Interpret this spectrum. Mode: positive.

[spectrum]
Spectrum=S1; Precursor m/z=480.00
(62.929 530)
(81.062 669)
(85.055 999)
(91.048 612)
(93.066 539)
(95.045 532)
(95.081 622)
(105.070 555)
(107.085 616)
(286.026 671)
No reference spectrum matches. Formula: undetermined. By mass alone: 107.085 C8H11+, 105.070 C8H9+. It comes off at 11.3 min.

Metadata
Species named by the depositors: Water
Run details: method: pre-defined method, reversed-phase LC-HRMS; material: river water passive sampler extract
